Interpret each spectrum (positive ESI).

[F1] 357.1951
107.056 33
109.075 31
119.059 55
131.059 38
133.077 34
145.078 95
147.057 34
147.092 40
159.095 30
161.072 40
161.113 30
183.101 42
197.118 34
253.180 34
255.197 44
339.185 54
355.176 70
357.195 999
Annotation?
Unassigned. Elutes at 274 s.

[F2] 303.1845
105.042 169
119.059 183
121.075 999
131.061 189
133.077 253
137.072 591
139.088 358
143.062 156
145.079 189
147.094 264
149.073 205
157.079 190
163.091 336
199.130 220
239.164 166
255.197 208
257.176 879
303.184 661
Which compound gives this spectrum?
No annotation. Elutes at 274 s.

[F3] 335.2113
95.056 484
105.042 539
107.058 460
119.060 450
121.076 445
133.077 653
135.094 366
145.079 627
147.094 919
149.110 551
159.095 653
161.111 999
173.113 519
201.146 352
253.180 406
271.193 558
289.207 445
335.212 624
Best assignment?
Fragments with one fitting formula: 121.076 C7H9N2+, 119.060 C7H7N2+. Elutes at 275 s.

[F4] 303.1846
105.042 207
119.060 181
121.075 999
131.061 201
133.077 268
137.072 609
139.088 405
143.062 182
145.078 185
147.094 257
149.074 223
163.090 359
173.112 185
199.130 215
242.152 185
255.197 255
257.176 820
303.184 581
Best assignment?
No confident match or formula. Elutes at 276 s.

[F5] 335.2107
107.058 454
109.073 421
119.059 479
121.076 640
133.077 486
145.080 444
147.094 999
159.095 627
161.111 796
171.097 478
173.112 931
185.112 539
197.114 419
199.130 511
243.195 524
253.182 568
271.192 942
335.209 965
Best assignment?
Fragments with one fitting formula: 121.076 C7H9N2+. Elutes at 276 s.

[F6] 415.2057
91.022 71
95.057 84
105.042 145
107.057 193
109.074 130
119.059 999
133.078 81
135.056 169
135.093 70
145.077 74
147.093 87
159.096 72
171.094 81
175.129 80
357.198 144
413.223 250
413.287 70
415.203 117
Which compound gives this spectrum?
Unknown. Elutes at 277 s.

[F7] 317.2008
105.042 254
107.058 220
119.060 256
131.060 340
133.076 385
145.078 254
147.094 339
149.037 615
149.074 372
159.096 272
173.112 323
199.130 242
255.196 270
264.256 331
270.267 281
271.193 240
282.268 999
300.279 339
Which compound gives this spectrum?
Fragments with one fitting formula: 119.060 C7H7N2+. Elutes at 279 s.

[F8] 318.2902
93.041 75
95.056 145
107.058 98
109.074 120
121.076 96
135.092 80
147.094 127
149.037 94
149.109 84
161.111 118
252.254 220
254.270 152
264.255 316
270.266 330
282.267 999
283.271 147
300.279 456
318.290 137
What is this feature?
Mass differences fit H2O to 300.279. Fragments with one fitting formula: 121.076 C7H9N2+. Elutes at 279 s.

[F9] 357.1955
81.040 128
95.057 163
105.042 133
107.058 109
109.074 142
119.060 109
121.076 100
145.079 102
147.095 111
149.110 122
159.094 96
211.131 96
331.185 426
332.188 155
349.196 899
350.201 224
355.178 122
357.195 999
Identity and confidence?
Fragments with one fitting formula: 121.076 C7H9N2+. Elutes at 280 s.

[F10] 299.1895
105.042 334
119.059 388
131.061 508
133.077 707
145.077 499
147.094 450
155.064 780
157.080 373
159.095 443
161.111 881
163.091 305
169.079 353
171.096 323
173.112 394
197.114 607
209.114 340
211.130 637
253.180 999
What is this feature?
Unassigned. Elutes at 280 s.

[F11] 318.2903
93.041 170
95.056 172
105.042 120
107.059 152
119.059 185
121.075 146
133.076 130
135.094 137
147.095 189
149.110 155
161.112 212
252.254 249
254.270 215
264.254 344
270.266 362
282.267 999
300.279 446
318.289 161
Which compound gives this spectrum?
Mass differences fit H2O to 300.279. Elutes at 281 s.

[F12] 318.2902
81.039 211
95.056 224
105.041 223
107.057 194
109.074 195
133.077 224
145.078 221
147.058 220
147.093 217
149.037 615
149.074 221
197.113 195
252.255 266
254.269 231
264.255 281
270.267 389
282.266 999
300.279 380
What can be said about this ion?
Mass differences fit H2O to 300.279. Elutes at 284 s.

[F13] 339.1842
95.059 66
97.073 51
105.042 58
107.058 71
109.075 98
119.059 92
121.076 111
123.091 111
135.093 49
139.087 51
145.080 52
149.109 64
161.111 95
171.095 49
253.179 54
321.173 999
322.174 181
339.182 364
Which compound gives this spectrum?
Mass differences fit H2O to 321.173. Fragments with one fitting formula: 121.076 C7H9N2+. Candidate ion formulas, none certain: C18H28ClN2O2+ 0.21. Elutes at 287 s.

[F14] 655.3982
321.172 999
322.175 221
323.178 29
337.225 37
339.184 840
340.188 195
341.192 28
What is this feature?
Best ion formula, uncertain: C40H56NaO6+. Elutes at 288 s.

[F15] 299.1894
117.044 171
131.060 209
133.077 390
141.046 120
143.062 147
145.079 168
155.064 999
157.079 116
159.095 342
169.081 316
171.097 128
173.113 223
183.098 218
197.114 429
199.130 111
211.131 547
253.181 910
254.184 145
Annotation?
Unknown. Elutes at 288 s.

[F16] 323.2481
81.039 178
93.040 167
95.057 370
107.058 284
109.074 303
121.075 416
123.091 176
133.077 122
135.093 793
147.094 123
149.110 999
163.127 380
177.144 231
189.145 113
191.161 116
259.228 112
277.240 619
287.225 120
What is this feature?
Fragments with one fitting formula: 123.091 C7H11N2+. Elutes at 291 s.

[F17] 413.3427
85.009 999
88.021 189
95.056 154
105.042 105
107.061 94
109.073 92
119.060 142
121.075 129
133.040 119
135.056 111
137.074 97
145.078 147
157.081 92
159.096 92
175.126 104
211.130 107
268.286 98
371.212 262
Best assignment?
Fragments with one fitting formula: 107.061 C6H7N2+. Elutes at 299 s.

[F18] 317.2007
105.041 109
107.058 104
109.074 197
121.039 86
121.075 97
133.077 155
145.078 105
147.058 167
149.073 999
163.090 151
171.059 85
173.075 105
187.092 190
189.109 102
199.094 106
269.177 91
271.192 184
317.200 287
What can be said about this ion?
Not annotated. Elutes at 300 s.

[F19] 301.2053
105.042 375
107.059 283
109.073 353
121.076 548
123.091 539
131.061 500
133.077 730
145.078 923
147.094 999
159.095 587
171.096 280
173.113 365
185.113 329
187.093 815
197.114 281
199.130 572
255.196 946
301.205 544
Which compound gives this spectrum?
Not annotated. Elutes at 301 s.

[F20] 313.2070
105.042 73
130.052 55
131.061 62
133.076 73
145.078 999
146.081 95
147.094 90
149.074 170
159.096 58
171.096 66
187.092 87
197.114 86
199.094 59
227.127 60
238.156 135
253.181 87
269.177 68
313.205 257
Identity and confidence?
Unassigned. Elutes at 301 s.

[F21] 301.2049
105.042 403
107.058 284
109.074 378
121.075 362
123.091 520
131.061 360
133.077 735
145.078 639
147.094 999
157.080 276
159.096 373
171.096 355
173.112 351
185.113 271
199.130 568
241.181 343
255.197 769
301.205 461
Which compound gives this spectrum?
Unknown. Elutes at 302 s.

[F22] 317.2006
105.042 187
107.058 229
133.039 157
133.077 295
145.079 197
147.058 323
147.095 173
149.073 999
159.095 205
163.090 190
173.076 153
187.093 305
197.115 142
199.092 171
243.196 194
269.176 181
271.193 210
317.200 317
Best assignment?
No annotation. Elutes at 302 s.

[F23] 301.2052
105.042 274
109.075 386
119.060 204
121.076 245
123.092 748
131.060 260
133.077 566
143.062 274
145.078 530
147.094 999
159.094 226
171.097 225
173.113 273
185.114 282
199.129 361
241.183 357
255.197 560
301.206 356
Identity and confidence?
Mass differences fit C2H4O2 to 241.183. Fragments with one fitting formula: 123.092 C7H11N2+. Elutes at 304 s.

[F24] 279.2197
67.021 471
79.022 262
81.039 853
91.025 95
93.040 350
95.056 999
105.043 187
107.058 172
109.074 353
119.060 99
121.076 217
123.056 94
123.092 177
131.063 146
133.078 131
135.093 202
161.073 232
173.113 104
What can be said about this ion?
Fragments with one fitting formula: 123.056 C6H7N2O+. Elutes at 305 s.

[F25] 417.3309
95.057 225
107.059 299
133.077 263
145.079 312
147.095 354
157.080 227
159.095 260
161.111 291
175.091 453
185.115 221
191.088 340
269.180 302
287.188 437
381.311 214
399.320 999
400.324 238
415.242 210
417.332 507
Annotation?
Mass differences fit H2O to 399.320. Elutes at 306 s.

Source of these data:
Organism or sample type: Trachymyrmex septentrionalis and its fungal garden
Mass spectrometer: impact HD
This injection: latitude and longitude as deposited: 34.93 N, 79.36 W; material: fungus garden; extract: dichloromethane:methanol 2:1
Dataset: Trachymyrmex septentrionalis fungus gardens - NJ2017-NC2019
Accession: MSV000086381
